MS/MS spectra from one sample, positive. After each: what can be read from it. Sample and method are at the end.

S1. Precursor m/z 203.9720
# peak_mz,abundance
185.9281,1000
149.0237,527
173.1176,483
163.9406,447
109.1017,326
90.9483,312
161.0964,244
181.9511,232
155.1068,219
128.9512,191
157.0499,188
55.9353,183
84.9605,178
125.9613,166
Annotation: Reads as iron adduct ion (FeC5H8O5+). Estimated probability 0.92. Observed at 0.3 min.

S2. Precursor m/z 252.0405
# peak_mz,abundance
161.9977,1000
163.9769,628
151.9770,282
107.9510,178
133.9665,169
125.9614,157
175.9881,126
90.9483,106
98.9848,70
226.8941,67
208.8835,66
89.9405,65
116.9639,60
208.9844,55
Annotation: Reads as inorganic or metal-containing ion. Estimated probability 0.80. Observed at 0.3 min.

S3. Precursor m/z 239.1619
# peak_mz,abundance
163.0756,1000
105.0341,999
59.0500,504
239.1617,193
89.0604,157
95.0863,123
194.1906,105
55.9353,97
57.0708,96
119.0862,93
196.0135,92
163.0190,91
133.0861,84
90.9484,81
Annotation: Best ion formula, uncertain: C12H24NaO3+. The call may need more than this one scan. Observed at 0.3 min.

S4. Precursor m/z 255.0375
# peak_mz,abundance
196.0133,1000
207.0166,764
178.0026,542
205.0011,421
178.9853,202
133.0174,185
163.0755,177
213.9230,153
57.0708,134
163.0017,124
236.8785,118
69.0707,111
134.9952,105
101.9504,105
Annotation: Reads as metal adduct ion. Estimated probability 0.55. Observed at 0.3 min.

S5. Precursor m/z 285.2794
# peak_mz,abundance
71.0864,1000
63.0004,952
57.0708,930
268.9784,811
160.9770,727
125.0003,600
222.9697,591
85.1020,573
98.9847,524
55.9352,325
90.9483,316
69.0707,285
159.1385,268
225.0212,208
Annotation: Likely formula C18H36O2 ([M+H]+, ion C18H37O2+). Much of the strong signal is not assigned to this ion. Observed at 0.3 min.

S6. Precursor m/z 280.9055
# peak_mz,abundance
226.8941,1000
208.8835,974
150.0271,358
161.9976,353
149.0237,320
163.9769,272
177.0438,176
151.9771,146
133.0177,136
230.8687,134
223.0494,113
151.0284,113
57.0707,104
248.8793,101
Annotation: Precursor loses CH4O to 248.8793. By mass alone: 57.0707 C4H9+. No formula scored well. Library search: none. Observed at 0.3 min.

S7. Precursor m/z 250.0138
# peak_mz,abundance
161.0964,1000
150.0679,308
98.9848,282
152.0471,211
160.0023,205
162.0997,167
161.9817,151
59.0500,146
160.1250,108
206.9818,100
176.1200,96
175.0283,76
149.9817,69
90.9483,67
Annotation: By mass alone: 59.0500 C3H7O+. No formula scored well. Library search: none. Observed at 0.3 min.

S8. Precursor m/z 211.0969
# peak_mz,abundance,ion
105.0341,1000,C7H5O+
149.0601,954,C9H9O2+ (C2H6O2 lost)
95.0863,136,C7H11+
206.9960,121,
109.1018,114,C8H13+
149.9613,110,
193.9521,107,
90.9485,102,
175.1484,85,
81.0707,85,C6H9+
107.0860,80,C8H11+
177.1641,79,
121.1015,79,C9H13+ (C2H2O4 lost)
55.9353,73,
Annotation: Likely formula C11H14O4 ([M+H]+, ion C11H15O4+). Estimated probability 0.76. Observed at 0.3 min.
Chance of each structure for C11H14O4 [M+H]+: 2-(2-Hydroxyethoxy)ethyl benzoate, O=C(OCCOCCO)c1ccccc1, p=0.37; 2-(methoxymethoxy)ethyl benzoate, COCOCCOC(=O)c1ccccc1, p=0.03; something else, p=0.60

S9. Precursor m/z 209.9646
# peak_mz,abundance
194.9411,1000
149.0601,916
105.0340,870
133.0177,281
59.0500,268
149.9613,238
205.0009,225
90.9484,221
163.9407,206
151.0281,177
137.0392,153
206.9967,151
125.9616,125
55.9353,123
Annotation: No formula scored well. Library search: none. Observed at 0.3 min.

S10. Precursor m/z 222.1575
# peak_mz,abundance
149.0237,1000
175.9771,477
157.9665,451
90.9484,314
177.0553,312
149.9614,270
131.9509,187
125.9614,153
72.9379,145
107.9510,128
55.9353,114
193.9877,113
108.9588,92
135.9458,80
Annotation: No formula scored well. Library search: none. Observed at 0.3 min.

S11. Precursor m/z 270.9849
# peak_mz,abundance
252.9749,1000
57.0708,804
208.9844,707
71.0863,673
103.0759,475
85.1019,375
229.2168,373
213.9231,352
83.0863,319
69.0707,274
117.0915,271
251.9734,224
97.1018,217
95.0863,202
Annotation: Precursor loses H2O to 252.9749. By mass alone: 69.0707 C5H9+, 57.0708 C4H9+. No formula scored well. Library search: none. Observed at 0.3 min.

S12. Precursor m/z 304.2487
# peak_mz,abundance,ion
111.1174,1000,C8H15+
69.0707,295,C5H9+
161.9980,171,
208.8837,149,
163.9772,148,
226.8935,116,
113.0599,107,C6H9O2+
90.9484,105,
57.0707,93,C4H9+
153.0235,89,
199.1694,79,C12H23O2+
151.9770,78,
135.0130,77,
203.9116,72,
Annotation: Tentatively 2,2,4-Trimethyl-1,3-pentadienol diisobutyrate, CC(C)C(=O)OCC(C)(C)C(OC(=O)C(C)C)C(C)C (C16H30O4, [M+NH4]+). Likely class: Carboxylic acids and derivatives. Estimated probability 0.62. Observed at 0.3 min.
Chance of each structure for C16H30O4 [M+NH4]+: 2,2,4-Trimethyl-1,3-pentadienol diisobutyrate, CC(C)C(=O)OCC(C)(C)C(OC(=O)C(C)C)C(C)C, p=0.62; something else, p=0.38

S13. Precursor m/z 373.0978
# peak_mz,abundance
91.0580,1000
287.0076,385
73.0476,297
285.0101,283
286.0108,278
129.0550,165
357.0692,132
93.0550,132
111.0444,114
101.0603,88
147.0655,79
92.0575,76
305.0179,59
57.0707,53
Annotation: By mass alone: 111.0444 C6H7O2+, 101.0603 C5H9O2+, 93.0550 C3H9O3+, 57.0707 C4H9+. No formula scored well. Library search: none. Observed at 0.3 min.

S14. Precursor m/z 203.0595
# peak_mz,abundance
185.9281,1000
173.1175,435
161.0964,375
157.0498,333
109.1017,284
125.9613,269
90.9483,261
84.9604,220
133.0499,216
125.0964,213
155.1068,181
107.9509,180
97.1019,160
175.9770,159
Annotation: No formula scored well. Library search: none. Observed at 0.3 min.

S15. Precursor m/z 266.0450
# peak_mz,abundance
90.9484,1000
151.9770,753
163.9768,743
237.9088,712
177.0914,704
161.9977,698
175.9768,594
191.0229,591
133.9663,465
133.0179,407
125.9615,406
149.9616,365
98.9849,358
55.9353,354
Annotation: Reads as inorganic or metal-containing ion. Estimated probability 0.80. Observed at 0.3 min.

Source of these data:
Source given for the study: environmental samples
Sample: material: fracking fluid; method: amino acid targeted analysis
Study: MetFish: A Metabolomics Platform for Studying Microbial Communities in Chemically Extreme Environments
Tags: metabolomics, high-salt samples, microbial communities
